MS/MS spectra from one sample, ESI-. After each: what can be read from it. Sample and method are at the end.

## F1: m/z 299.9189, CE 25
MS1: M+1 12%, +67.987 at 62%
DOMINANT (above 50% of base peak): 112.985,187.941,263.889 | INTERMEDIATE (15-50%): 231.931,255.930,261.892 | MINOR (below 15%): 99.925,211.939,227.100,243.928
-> Reads as inorganic or metal-containing ion. Observed at 18.2 min.

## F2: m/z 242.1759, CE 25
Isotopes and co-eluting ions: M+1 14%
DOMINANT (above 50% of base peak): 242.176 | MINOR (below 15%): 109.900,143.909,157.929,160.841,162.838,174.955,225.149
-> Ion formula probably C13H24NO3-. Observed at 18.1 min.

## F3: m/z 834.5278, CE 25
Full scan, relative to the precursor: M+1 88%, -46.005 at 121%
DOMINANT (above 50% of base peak): 227.271,283.264 [C18H35O2-],301.231,303.232 [C20H31O2-],419.257 [C21H40O6P-],766.536 | INTERMEDIATE (15-50%): 107.962,110.946,204.112,747.510
-> Ion formula probably C46H77NO10P-. Observed at 18.2 min.

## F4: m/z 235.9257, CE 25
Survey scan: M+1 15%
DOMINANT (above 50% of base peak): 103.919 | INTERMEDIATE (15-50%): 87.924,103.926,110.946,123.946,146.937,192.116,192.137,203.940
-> Reads as inorganic or metal-containing ion. Observed at 18.1 min.

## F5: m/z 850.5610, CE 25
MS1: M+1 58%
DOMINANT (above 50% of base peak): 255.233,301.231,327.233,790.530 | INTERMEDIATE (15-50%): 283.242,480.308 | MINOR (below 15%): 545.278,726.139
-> [M+HCOO]- of PC 38:6, C46H80NO8P. Observed at 18.1 min.

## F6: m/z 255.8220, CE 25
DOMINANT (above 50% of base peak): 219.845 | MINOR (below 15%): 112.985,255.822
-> Reads as inorganic or metal-containing ion. A better scan would help confirm this. Observed at 18.2 min.

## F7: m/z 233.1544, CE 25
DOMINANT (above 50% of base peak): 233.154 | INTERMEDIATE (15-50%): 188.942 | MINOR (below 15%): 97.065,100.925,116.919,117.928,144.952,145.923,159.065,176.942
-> Reads as inorganic or metal-containing ion. The spectrum may be mixed. Observed at 18.0 min.

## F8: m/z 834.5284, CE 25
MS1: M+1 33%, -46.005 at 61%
DOMINANT (above 50% of base peak): 283.264 [C18H35O2-],301.213,303.233 [C20H31O2-] | INTERMEDIATE (15-50%): 747.494 [C43H72O8P- (loss of C3H5NO2)],766.532
-> Composition C46H77NO10P-; not identified further. Class: Glycerophospholipids. A better scan would help confirm this. Observed at 18.0 min.

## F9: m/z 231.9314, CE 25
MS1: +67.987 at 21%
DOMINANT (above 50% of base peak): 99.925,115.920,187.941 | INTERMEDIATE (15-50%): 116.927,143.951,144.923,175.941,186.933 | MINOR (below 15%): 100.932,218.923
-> Reads as inorganic or metal-containing ion. Observed at 18.2 min.

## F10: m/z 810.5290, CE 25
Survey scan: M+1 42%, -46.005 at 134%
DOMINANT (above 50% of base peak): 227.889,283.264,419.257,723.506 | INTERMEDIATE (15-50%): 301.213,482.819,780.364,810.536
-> Composition C44H77NO10P-; not identified further. Observed at 18.2 min.

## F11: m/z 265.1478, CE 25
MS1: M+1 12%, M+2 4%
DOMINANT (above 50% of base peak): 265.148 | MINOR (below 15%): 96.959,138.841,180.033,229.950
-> Ion formula probably C12H25O4S-. Observed at 18.1 min.

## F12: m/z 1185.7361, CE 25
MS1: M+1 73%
DOMINANT (above 50% of base peak): 152.995 [C3H6O5P-],433.237 [C28H33O4-],1185.733 [precursor] | INTERMEDIATE (15-50%): 78.084,237.976,279.232 [C18H31O2-],280.960,301.213,438.123,695.466 [C39H68O8P-]
-> Ion C63H111O16P2-, likely [M-H]- of C63H112O16P2; structure open. Class: Glycerophospholipids. Observed at 18.0 min.
Ranked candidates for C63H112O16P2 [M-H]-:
- 0.29 CCCCCC=CCC=CCCCCCCCC(=O)OCC(O)COP(=O)(O)OCC(O)COP(=O)(O)OCC(COC(=O)CCCCCCCC=CCC=CCCCCC)OC(=O)CCCCCCCC=CCC=CCCCCC
- 0.04 1,2,2'-trilinoleoyl-,1'-monolysocardiolipin, CCCCCC=CCC=CCCCCCCCC(=O)OCC(COP(=O)(O)OCC(O)COP(=O)(O)OCC(CO)OC(=O)CCCCCCCC=CCC=CCCCCC)OC(=O)CCCCCCCC=CCC=CCCCCC
- 0.67 other

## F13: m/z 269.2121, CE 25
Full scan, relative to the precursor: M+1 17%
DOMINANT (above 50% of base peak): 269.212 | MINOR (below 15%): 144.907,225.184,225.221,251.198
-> Composition C16H29O3-; not identified further. Observed at 18.2 min.

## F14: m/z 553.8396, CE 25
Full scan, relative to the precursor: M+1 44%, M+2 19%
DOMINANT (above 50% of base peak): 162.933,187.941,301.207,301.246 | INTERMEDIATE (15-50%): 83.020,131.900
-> Reads as inorganic or metal-containing ion. A better scan would help confirm this. Observed at 18.2 min.

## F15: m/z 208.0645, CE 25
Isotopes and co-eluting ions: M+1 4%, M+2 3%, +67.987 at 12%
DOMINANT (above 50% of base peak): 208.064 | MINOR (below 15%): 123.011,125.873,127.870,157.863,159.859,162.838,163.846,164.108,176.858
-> Reads as inorganic or metal-containing ion. Observed at 18.1 min.

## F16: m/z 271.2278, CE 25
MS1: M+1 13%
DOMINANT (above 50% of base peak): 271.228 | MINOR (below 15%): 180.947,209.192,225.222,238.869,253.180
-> Ion formula probably C16H31O3-. Observed at 18.1 min.

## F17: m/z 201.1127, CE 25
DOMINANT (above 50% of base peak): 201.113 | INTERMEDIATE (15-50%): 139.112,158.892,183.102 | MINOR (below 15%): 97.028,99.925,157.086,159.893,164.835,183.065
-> Composition C10H17O4-; not identified further. The spectrum may be mixed. Observed at 18.0 min.

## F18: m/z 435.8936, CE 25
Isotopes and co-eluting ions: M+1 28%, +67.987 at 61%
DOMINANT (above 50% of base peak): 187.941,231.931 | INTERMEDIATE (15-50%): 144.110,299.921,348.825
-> Reads as inorganic or metal-containing ion. Observed at 18.1 min.

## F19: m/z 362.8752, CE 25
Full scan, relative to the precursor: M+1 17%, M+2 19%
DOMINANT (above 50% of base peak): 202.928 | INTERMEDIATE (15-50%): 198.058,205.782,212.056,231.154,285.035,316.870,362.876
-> Reads as inorganic or metal-containing ion. A better scan would help confirm this. Observed at 18.0 min.

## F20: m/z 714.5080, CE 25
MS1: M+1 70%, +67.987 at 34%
DOMINANT (above 50% of base peak): 279.233 [C18H31O2-] | INTERMEDIATE (15-50%): 218.900,231.265,255.233 [C16H31O2-],476.277 [C23H43NO7P-],627.655,714.513 [precursor] | MINOR (below 15%): 420.871
-> Probably PE 34:2, C39H74NO8P, as [M-H]-. Observed at 18.0 min.

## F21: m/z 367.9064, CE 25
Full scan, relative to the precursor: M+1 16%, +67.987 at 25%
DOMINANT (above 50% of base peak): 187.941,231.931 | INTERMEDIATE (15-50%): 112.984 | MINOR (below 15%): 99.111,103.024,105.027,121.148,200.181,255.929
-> Reads as inorganic or metal-containing ion. Observed at 18.2 min.

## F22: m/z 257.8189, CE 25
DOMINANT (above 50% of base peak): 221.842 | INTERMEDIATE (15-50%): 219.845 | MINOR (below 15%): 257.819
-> Reads as inorganic or metal-containing ion. A better scan would help confirm this. Observed at 18.1 min.

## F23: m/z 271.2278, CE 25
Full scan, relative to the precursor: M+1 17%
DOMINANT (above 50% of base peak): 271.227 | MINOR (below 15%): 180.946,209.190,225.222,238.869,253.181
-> Ion formula probably C16H31O3-. Observed at 18.2 min.

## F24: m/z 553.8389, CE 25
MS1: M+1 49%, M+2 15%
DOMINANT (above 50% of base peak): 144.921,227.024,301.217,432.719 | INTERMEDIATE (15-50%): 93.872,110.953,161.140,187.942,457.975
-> Reads as inorganic or metal-containing ion. Observed at 18.0 min.

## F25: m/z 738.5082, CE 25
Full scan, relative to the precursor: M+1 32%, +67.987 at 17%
DOMINANT (above 50% of base peak): 255.233 [C16H31O2-],303.233 [C20H31O2-] | INTERMEDIATE (15-50%): 175.822,258.006,405.748,543.634,649.757,738.504 [precursor] | MINOR (below 15%): 233.761
-> Probably PE 36:4, C41H74NO8P, as [M-H]-. Observed at 18.0 min.

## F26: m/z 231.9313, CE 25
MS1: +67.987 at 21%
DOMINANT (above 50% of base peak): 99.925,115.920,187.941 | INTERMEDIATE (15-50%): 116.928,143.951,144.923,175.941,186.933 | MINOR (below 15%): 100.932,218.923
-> Reads as inorganic or metal-containing ion. Observed at 18.1 min.

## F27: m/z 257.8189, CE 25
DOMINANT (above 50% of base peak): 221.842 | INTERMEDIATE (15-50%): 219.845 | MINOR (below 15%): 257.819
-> Reads as inorganic or metal-containing ion. A better scan would help confirm this. Observed at 18.0 min.

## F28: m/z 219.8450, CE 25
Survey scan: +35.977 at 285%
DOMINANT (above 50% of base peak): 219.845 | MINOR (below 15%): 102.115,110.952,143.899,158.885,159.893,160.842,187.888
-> Reads as inorganic or metal-containing ion. Observed at 18.2 min.

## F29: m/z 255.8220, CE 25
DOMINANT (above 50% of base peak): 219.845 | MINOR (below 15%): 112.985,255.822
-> Reads as inorganic or metal-containing ion. A better scan would help confirm this. Observed at 18.0 min.

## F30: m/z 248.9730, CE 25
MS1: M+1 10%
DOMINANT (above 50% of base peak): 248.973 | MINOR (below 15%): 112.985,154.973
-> Reads as inorganic or metal-containing ion. A better scan would help confirm this. Observed at 18.1 min.

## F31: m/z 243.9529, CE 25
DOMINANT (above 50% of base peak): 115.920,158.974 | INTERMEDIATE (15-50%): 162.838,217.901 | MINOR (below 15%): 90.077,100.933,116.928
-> Reads as inorganic or metal-containing ion. Observed at 18.1 min.

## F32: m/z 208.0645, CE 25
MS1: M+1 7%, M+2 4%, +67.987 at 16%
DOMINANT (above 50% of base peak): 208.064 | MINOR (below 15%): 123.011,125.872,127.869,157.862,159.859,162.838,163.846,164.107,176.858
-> Reads as inorganic or metal-containing ion. Observed at 18.0 min.

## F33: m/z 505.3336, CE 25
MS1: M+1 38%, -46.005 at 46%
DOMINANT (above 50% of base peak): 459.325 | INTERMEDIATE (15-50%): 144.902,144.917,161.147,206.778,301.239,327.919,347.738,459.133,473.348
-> Ion formula probably C33H45O4-. A better scan would help confirm this. Much of the strong signal is not assigned to this ion. Observed at 18.0 min.

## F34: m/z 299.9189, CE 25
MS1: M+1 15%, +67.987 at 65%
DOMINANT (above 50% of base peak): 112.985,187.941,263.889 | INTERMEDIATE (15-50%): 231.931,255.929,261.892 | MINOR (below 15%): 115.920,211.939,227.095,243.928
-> Reads as inorganic or metal-containing ion. Observed at 18.0 min.

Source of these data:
Organism: Mus musculus
Acquired on: Thermo Q Exactive Plus Orbitrap
Study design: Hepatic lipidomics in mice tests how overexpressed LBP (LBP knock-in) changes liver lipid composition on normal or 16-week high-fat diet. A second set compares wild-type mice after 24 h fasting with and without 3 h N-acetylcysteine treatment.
Genotype: wild type
Material: liver
Method: negative mode, reversed phase C18
Treatment: 24 h fasting, no NAC
Sample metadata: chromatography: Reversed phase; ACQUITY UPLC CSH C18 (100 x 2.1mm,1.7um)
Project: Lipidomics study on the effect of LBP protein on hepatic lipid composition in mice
